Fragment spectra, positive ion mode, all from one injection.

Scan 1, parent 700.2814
683.2510 8 C32H43O16+
683.2330 10
665.3939 6
393.1607 4 C13H29O13+
341.1268 6
290.2740 7
177.0547 100 C10H9O3+
145.0298 19 C9H5O2+
117.0335 4 C8H5O+
Interpretation: Tentative composition C32H46NO16+. Estimated probability 0.65. Eluted at 6.0 min.

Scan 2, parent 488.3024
470.2824 13
453.3087 6
453.2986 10
453.1544 13
435.2912 3
425.3170 9
415.2090 12 C24H31O6+
290.2677 8 C16H36NO3+
135.0845 7
119.0846 20 C9H11+
89.0602 3
74.0973 100 C4H12N+
Interpretation: Tentative composition C28H42NO6+. Estimated probability 0.77. Eluted at 6.0 min.

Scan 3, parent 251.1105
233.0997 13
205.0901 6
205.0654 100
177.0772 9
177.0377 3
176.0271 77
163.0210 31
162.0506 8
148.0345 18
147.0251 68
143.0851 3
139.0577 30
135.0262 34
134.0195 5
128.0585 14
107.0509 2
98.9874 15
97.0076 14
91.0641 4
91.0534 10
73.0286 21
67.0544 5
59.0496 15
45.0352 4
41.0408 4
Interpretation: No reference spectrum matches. Formula: undetermined. Neutral losses: H2O to 233.0997. Fragments with one fitting formula: 73.0286 C3H5O2+, 67.0544 C5H7+, 59.0496 C3H7O+. Eluted at 6.0 min.

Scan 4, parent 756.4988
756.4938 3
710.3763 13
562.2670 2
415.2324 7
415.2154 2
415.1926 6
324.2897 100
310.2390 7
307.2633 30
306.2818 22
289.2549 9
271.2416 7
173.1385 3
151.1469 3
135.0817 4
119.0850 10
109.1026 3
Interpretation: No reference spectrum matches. Ranked ion formulas (unconfirmed): C51H66NO4+ (score 0.16, explains 83%). Eluted at 6.0 min.

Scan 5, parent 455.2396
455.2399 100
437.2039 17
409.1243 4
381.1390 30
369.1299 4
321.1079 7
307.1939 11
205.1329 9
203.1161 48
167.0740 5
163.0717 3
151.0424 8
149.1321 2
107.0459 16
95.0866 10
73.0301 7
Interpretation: Ion formula C25H36NaO6+; adduct and structure open. Another ion of the same compound would help confirm this. Eluted at 6.2 min.

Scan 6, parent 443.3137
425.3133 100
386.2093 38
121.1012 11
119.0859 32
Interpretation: Tentative composition C23H43N2O6+. Another ion of the same compound would help confirm this. Eluted at 6.3 min.

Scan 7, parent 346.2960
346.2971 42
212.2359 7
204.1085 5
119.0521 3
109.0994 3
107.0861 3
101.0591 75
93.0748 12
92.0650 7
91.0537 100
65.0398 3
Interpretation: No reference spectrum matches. Ranked ion formulas (unconfirmed): C19H40NO4+ (score 0.78, explains 68%). Assuming C19H40NO4+: fragment formulas: 212.2359 C14H30N+, 101.0591 C5H9O2+, 91.0537 C7H7+. Eluted at 6.3 min.

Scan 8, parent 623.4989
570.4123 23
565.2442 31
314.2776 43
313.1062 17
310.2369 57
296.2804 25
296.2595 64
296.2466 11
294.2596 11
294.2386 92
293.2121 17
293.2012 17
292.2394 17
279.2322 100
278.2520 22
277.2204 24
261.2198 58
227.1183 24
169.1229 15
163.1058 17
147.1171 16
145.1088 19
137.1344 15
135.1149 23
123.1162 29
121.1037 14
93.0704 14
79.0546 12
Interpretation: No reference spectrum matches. Formula: undetermined. Fragments with one fitting formula: 93.0704 C7H9+, 79.0546 C6H7+. Eluted at 6.3 min.

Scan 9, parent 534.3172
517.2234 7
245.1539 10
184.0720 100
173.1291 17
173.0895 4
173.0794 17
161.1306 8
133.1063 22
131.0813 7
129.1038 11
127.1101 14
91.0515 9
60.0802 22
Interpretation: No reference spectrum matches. Formula: undetermined. Fragments with one fitting formula: 129.1038 C6H13N2O+, 60.0802 C3H10N+. Eluted at 6.3 min.

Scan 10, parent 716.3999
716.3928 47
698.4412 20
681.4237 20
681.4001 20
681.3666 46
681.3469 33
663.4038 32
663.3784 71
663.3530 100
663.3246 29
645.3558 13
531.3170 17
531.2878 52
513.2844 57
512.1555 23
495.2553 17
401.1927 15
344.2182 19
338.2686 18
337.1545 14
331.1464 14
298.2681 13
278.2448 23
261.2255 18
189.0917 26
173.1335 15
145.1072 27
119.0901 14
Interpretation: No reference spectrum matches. Formula: undetermined. Neutral losses: H2O + NH3 to 681.3666. Fragments with one fitting formula: 145.1072 C5H13N4O+. Eluted at 6.4 min.

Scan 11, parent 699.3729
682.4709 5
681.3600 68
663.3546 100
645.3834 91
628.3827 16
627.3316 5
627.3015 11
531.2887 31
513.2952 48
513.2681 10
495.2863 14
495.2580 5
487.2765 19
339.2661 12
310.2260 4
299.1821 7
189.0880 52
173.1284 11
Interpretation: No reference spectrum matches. Ranked ion formulas (unconfirmed): C41H49F2N4O4+ (score 0.82, explains 97%); C38H52N4NaO7+ (score 0.14, explains 97%). If right, neutral C41H48F2N4O4, [M+H]+. Assuming C41H49F2N4O4+: main product ions: 681.3600 C41H47F2N4O3+, 663.3546 C41H45F2N4O2+, 645.3834 C41H49N4O3+, 627.3015 C38H41F2N2O4+, 189.0880 C7H13N2O4+, 173.1284 C8H17N2O2+. Neutral losses: H2O to 681.3600, 2 H2O to 663.3546. Eluted at 6.4 min.

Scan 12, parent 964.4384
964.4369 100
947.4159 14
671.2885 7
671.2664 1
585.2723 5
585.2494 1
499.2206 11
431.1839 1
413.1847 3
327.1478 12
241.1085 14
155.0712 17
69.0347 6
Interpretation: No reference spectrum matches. Formula: undetermined. Neutral losses: NH3 to 947.4159. Fragments with one fitting formula: 69.0347 C4H5O+. Eluted at 6.4 min.

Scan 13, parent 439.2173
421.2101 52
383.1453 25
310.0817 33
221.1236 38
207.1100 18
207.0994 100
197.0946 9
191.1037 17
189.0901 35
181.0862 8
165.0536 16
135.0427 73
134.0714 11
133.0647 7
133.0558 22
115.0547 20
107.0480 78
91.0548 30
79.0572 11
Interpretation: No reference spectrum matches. Ranked ion formulas (unconfirmed): C20H31N4O7+ (score 0.11, explains 87%). Neutral losses: H2O to 421.2101. Fragments with one fitting formula: 115.0547 C9H7+, 91.0548 C7H7+. Commonly read as 91.0548 (benzyl or tropylium), though other structures fit. Eluted at 6.4 min.

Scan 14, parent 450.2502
433.2500 37
391.2112 35 C22H31O6+
349.1595 8
263.1238 18
245.1184 86 C15H17O3+
229.1261 10
227.1102 10
223.1322 46 C13H19O3+
217.1219 23 C14H17O2+
181.0867 95 C10H13O3+
175.1129 18 C12H15O+
173.0918 12
165.0886 21
163.0733 13
157.0956 11
147.0805 100 C10H11O+
145.0626 9
143.0864 8 C11H11+
135.0804 21 C9H11O+
133.0652 100 C9H9O+
131.0873 30 C10H11+
121.0650 19 C8H9O+
111.0815 81 C7H11O+
107.0485 42 C7H7O+
105.0717 25
93.0715 91 C7H9+
91.0552 44 C7H7+
77.0407 14
Interpretation: Tentative composition C24H36NO7+. Estimated probability 0.51. Eluted at 6.4 min.

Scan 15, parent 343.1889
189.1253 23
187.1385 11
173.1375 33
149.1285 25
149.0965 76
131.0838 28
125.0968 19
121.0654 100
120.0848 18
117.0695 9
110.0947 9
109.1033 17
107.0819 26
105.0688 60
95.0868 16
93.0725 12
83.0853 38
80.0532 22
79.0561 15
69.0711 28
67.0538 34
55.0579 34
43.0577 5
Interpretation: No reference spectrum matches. Formula: undetermined. Fragments with one fitting formula: 95.0868 C7H11+, 83.0853 C6H11+, 69.0711 C5H9+. Eluted at 6.5 min.

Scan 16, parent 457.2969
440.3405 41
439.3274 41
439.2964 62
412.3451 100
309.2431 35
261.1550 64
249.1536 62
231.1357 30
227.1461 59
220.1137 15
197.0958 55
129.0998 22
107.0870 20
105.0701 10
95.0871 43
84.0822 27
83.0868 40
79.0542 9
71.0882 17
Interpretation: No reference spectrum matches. Formula: undetermined. Fragments with one fitting formula: 107.0870 C8H11+, 95.0871 C7H11+, 84.0822 C5H10N+, 83.0868 C6H11+. Commonly read as 84.0822 (lysine or pipecolate immonium), though other structures fit. Eluted at 6.6 min.

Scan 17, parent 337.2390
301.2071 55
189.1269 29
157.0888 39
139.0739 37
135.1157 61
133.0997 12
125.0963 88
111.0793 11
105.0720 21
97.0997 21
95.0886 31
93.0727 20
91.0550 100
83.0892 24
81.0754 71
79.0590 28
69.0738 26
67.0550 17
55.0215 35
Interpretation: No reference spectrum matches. Formula: undetermined. Fragments with one fitting formula: 97.0997 C7H13+, 91.0550 C7H7+, 67.0550 C5H7+. Commonly read as 91.0550 (benzyl or tropylium), though other structures fit. Eluted at 6.6 min.

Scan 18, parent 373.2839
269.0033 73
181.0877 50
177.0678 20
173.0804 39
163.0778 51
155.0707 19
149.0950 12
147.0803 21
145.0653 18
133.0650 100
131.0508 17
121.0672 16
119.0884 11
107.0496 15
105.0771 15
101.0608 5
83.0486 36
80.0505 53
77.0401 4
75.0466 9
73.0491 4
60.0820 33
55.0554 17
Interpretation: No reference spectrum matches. Formula: undetermined. Fragments with one fitting formula: 80.0505 C5H6N+, 60.0820 C3H10N+, 55.0554 C4H7+. Eluted at 6.6 min.

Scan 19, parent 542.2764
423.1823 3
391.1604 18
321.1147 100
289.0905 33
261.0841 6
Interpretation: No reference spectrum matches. Ranked ion formulas (unconfirmed): C30H40NO8+ (score 0.17, explains 100%). Eluted at 6.6 min.

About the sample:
Source given for the study: unidentified soil organisms
Acquired on: TripleTOF 5600
Method: positive mode, TripleTOF 5600
Material: soil
Data set: Nitrogen deposition soil samples
MassIVE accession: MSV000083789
